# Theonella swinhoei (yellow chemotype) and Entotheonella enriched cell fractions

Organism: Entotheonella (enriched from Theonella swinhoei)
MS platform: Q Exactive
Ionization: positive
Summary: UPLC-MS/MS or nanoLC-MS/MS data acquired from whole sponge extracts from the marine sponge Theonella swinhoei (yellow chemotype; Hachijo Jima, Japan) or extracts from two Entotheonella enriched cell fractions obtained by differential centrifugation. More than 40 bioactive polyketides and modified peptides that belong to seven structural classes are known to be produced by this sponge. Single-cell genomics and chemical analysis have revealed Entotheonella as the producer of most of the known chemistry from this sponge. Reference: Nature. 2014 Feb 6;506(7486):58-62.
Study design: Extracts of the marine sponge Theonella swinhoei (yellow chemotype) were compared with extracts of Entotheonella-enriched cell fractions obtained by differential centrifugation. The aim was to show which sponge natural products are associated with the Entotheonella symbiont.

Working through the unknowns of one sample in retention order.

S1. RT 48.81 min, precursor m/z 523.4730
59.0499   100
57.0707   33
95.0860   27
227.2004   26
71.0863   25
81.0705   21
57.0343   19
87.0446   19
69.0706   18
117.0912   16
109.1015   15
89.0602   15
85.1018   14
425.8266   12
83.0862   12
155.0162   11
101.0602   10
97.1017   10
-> Small ions: 117.0912 C6H13O2+, 109.1015 C8H13+, 101.0602 C5H9O2+, 97.1017 C7H13+, 95.0860 C7H11+, 89.0602 C4H9O2+, 87.0446 C4H7O2+, 85.1018 C6H13+, 83.0862 C6H11+, 81.0705 C6H9+, 71.0863 C5H11+, 69.0706 C5H9+, 59.0499 C3H7O+, 57.0707 C4H9+, 57.0343 C3H5O+.

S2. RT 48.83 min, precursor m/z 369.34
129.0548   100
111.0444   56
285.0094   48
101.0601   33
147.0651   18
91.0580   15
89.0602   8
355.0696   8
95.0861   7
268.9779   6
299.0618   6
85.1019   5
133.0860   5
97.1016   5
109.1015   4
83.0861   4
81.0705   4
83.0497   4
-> Small ions: 129.0548 C6H9O3+, 111.0444 C6H7O2+, 101.0601 C5H9O2+, 95.0861 C7H11+, 89.0602 C4H9O2+, 85.1019 C6H13+.

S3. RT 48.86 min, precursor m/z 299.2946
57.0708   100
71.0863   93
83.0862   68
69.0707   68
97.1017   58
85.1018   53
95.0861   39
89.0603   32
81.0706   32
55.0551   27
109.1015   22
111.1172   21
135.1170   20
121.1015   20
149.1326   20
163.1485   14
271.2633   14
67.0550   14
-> Small ions: 111.1172 C8H15+, 97.1017 C7H13+, 95.0861 C7H11+, 89.0603 C4H9O2+, 85.1018 C6H13+, 83.0862 C6H11+, 81.0706 C6H9+, 71.0863 C5H11+, 69.0707 C5H9+, 67.0550 C5H7+.

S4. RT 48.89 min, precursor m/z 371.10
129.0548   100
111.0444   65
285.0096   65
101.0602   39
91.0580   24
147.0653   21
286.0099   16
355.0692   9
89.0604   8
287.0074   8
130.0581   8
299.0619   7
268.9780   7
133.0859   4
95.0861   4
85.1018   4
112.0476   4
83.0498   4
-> Small ions: 129.0548 C6H9O3+, 111.0444 C6H7O2+, 101.0602 C5H9O2+, 89.0604 C4H9O2+.

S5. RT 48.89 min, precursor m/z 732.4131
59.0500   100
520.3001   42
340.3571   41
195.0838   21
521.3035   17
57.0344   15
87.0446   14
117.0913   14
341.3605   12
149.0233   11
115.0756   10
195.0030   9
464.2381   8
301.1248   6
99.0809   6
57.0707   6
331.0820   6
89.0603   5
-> Small ions: 117.0913 C6H13O2+, 115.0756 C6H11O2+, 99.0809 C6H11O+, 89.0603 C4H9O2+, 87.0446 C4H7O2+, 59.0500 C3H7O+, 57.0707 C4H9+.

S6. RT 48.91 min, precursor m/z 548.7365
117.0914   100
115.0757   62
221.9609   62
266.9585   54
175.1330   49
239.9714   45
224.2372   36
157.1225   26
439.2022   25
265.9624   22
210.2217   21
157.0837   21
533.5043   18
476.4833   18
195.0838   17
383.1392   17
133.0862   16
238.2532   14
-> Small ions: 117.0914 C6H13O2+, 115.0757 C6H11O2+.

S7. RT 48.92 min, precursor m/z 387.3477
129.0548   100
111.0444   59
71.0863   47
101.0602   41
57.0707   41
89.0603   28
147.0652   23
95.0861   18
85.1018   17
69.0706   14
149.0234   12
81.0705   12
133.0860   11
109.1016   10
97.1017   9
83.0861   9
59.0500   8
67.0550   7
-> Small ions: 129.0548 C6H9O3+, 111.0444 C6H7O2+, 109.1016 C8H13+, 101.0602 C5H9O2+, 97.1017 C7H13+, 95.0861 C7H11+, 89.0603 C4H9O2+, 85.1018 C6H13+, 83.0861 C6H11+, 81.0705 C6H9+, 71.0863 C5H11+, 69.0706 C5H9+, 67.0550 C5H7+, 59.0500 C3H7O+.

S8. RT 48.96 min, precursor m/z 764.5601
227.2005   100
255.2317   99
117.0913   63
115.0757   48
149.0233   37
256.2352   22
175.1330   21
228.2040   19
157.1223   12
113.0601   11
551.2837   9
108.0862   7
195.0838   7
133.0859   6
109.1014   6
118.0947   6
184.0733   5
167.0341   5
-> Small ions: 117.0913 C6H13O2+, 115.0757 C6H11O2+, 113.0601 C6H9O2+, 109.1014 C8H13+.

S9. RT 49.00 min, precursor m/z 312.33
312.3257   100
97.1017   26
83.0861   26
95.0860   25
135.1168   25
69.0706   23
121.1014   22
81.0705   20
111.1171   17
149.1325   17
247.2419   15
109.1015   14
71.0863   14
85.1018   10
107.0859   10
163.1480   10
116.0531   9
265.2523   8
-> Small ions: 111.1171 C8H15+, 109.1015 C8H13+, 107.0859 C8H11+, 97.1017 C7H13+, 95.0860 C7H11+, 85.1018 C6H13+, 83.0861 C6H11+, 81.0705 C6H9+, 71.0863 C5H11+, 69.0706 C5H9+.

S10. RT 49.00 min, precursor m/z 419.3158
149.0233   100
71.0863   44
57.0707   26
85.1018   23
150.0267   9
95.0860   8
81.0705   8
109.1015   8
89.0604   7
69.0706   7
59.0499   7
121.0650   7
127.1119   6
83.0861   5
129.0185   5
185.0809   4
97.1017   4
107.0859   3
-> Small ions: 127.1119 C8H15O+, 121.0650 C8H9O+, 109.1015 C8H13+, 95.0860 C7H11+, 89.0604 C4H9O2+, 85.1018 C6H13+, 81.0705 C6H9+, 71.0863 C5H11+, 69.0706 C5H9+, 59.0499 C3H7O+.

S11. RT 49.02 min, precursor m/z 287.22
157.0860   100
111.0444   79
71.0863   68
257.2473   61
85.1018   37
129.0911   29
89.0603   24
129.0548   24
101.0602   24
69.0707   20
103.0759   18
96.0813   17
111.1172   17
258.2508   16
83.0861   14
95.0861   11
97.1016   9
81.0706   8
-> Small ions: 129.0548 C6H9O3+, 96.0813 C6H10N+, 85.1018 C6H13+, 83.0861 C6H11+, 81.0706 C6H9+, 71.0863 C5H11+, 69.0707 C5H9+.

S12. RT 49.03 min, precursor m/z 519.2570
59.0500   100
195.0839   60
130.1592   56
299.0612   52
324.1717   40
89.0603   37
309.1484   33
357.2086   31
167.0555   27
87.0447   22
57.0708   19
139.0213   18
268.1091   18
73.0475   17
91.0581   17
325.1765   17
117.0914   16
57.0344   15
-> Small ions: 130.1592 C8H20N+, 117.0914 C6H13O2+, 89.0603 C4H9O2+, 87.0447 C4H7O2+, 59.0500 C3H7O+.

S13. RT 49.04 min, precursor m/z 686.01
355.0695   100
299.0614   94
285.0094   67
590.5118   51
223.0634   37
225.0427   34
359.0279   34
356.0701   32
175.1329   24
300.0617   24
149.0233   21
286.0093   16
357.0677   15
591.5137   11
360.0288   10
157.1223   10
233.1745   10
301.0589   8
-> Reads as siloxane background ion. Estimated probability 0.95.

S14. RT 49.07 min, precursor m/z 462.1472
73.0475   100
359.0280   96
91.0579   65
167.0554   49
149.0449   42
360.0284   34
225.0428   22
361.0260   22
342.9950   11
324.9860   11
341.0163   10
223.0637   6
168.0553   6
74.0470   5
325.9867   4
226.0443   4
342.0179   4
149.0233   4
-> Reads as siloxane background ion. Estimated probability 0.95.

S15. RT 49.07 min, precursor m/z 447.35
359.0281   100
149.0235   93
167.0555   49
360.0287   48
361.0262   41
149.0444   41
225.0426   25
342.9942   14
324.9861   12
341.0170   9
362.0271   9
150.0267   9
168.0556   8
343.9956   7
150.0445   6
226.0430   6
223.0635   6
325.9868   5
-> Reads as siloxane background ion. Estimated probability 0.95.

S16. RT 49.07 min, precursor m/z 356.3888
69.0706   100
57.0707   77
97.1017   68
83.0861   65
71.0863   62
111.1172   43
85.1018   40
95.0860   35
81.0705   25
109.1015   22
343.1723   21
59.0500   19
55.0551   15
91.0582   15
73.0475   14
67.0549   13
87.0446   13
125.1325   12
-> Small ions: 125.1325 C9H17+, 111.1172 C8H15+, 109.1015 C8H13+, 97.1017 C7H13+, 95.0860 C7H11+, 87.0446 C4H7O2+, 85.1018 C6H13+, 83.0861 C6H11+, 81.0705 C6H9+, 71.0863 C5H11+, 69.0706 C5H9+, 67.0549 C5H7+, 59.0500 C3H7O+, 57.0707 C4H9+, 55.0551 C4H7+.

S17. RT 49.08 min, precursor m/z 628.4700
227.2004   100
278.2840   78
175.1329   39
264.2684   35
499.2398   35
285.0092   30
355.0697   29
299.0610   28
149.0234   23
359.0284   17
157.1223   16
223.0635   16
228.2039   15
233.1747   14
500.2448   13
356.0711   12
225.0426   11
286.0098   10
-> Reads as siloxane background ion. This scan alone may not settle the call. Estimated probability 0.93.

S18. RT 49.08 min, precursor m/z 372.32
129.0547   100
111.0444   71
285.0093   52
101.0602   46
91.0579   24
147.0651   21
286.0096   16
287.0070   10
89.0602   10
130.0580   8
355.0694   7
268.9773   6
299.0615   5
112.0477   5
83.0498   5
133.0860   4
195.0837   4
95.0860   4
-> Small ions: 111.0444 C6H7O2+, 101.0602 C5H9O2+, 89.0602 C4H9O2+.

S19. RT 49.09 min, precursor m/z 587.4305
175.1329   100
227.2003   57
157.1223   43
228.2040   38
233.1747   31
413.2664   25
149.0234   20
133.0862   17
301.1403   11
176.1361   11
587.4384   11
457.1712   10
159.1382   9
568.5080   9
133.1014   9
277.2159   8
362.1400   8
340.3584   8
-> No confident match or formula.

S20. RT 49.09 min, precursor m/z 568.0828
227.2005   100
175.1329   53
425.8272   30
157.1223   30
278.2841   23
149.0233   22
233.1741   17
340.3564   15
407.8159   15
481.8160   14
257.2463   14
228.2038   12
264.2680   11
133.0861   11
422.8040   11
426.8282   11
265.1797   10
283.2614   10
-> No annotation.

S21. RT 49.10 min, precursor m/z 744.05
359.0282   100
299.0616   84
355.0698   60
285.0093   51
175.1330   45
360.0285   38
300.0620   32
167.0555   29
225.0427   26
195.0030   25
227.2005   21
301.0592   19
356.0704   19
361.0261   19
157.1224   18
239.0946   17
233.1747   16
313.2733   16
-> Reads as siloxane background ion. Estimated probability 0.95.

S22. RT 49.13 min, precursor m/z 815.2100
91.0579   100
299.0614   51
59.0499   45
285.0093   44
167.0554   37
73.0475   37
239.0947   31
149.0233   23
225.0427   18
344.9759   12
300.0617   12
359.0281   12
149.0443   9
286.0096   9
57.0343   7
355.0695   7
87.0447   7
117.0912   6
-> Reads as siloxane background ion. Estimated probability 0.95.

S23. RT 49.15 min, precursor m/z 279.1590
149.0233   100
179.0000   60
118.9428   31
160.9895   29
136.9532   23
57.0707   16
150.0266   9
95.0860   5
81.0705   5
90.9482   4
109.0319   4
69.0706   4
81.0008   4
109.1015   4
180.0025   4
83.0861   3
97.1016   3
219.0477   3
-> Small ions: 95.0860 C7H11+, 57.0707 C4H9+.

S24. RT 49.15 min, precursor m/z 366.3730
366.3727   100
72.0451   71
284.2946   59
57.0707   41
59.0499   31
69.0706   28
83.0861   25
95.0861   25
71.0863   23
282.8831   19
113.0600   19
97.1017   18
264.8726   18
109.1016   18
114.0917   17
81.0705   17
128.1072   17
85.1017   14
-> Small ions: 128.1072 C7H14NO+, 114.0917 C6H12NO+, 113.0600 C6H9O2+, 109.1016 C8H13+, 97.1017 C7H13+, 95.0861 C7H11+, 85.1017 C6H13+, 83.0861 C6H11+, 81.0705 C6H9+, 72.0451 C3H6NO+, 71.0863 C5H11+, 69.0706 C5H9+, 59.0499 C3H7O+.

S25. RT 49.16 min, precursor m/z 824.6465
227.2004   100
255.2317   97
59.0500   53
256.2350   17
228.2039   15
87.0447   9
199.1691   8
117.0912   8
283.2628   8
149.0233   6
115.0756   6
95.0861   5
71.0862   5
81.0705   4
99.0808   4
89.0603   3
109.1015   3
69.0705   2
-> Small ions: 117.0912 C6H13O2+, 115.0756 C6H11O2+, 87.0447 C4H7O2+, 59.0500 C3H7O+.
